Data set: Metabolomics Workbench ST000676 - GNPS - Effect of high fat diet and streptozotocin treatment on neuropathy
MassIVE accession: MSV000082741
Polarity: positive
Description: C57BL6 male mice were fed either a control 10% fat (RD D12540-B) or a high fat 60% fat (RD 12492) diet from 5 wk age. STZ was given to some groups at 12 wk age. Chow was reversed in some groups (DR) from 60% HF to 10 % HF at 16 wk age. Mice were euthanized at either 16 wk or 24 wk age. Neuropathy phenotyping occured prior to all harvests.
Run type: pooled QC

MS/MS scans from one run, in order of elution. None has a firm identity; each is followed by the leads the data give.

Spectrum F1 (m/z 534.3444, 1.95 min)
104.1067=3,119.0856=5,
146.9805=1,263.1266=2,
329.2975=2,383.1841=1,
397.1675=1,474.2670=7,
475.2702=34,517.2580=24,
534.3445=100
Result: Mass differences fit C3H9N to 475.2702. By mass alone: 119.0856 C9H11+, 104.1067 C5H14NO+. No formula scored well. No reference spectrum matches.

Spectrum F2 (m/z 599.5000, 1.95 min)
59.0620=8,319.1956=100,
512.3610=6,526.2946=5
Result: Ion formula probably C34H67N2O6+. Another ion of the same compound would help confirm this.

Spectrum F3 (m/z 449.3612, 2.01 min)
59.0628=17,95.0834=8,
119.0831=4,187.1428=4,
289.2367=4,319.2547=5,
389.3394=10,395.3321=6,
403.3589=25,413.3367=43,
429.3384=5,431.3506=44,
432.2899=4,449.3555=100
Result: Mass differences fit H2O to 431.3506, C2H4O2 to 389.3394. No formula scored well. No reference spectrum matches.

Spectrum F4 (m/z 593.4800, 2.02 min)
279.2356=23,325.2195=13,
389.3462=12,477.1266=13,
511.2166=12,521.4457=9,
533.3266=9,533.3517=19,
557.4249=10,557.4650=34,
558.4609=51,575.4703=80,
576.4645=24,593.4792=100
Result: Ion formula probably C36H65O6+.

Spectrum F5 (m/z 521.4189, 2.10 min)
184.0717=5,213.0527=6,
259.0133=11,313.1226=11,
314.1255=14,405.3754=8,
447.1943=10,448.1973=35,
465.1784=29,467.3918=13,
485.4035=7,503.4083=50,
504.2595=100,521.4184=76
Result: Ion formula probably C32H57O5+. Some main peaks are unassigned, so the spectrum may be mixed.

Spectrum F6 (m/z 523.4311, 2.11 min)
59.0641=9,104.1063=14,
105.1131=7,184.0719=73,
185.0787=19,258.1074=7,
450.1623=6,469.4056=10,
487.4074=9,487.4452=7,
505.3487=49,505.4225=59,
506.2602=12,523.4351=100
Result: Mass differences fit 2 H2O to 487.4074. By mass alone: 105.1131 C3H13N4+, 104.1063 C5H14NO+. No formula scored well. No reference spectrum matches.

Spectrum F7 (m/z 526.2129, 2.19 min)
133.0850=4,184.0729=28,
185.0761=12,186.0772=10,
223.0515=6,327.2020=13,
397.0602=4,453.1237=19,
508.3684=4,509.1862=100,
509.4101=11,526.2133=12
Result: Mass differences fit NH3 to 509.1862. No formula scored well. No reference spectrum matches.

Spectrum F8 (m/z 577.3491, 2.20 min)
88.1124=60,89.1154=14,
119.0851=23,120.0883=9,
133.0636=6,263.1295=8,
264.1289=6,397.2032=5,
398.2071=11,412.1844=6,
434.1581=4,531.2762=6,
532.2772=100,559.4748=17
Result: By mass alone: 119.0851 C9H11+, 88.1124 C5H14N+. No formula scored well. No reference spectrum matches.

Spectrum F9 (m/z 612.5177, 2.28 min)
279.2307=10 C18H31O2+,295.1959=5,
296.1988=4,391.3560=13 C26H47O2+,
405.3748=8,435.3472=11,
449.2637=3,523.4426=4,
541.4624=3,552.4394=9,
559.4709=48 C36H63O4+ (2 H2O + NH3 lost),577.4838=100 C36H65O5+ (H2O + NH3 lost),
595.4935=69 C36H67O6+ (NH3 lost),612.5190=23 precursor
Result: C36H70NO6+; most likely C36H66O6 as [M+NH4]+. No structure assigned.

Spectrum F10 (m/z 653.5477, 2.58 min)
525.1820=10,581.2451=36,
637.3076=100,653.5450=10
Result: Ion formula C38H73N2O6+; adduct and structure open. Another ion of the same compound would help confirm this. Some main peaks are unassigned, so the spectrum may be mixed.

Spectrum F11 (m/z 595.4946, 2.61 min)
279.2324=15 C18H31O2+,297.2420=7 C18H33O3+,
317.1172=12,391.3604=9,
405.3720=14 C27H49O2+ (C9H18O4 lost),421.3689=8 C27H49O3+ (C9H18O3 lost),
435.3517=20,541.4644=11,
542.4590=7,559.4788=43,
560.4783=66 C36H64O4+•,577.4850=100 C36H65O5+ (H2O lost),
578.4839=24,595.4915=70 precursor
Result: C36H67O6+; most likely C36H66O6 as [M+H]+. No structure assigned. A better scan would help confirm this.

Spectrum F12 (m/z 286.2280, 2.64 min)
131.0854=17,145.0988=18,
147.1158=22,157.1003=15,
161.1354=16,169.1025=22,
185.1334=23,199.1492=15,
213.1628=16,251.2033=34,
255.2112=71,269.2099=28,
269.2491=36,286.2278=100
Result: Ion formula probably C18H28N3+. Some main peaks are unassigned, so the spectrum may be mixed.

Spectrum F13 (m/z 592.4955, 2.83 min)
279.2310=6 C18H31O2+,377.0913=17,
387.3594=3,389.3416=9 C26H45O2+,
403.3556=12 C27H47O2+ (C9H19NO3 lost),433.1557=36,
461.3664=5,475.3802=6,
521.4333=7 C36H57O2+ (H9NO3 lost),539.4464=14 C36H59O3+ (2 H2O + NH3 lost),
557.4559=94 C36H61O4+ (H2O + NH3 lost),575.2929=5,
575.4664=100 C36H63O5+ (NH3 lost),592.4869=44 precursor
Result: C36H66NO5+; most likely C36H62O5 as [M+NH4]+. No structure assigned.

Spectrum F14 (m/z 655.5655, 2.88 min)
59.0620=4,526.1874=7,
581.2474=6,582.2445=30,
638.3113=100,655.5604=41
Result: Ion formula probably C38H75N2O6+. Another ion of the same compound would help confirm this. Some main peaks are unassigned, so the spectrum may be mixed.

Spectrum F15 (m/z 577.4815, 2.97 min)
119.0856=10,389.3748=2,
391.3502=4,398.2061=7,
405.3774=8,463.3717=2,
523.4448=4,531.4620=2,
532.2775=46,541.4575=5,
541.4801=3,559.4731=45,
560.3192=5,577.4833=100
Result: Ion formula probably C36H65O5+. A better scan would help confirm this.
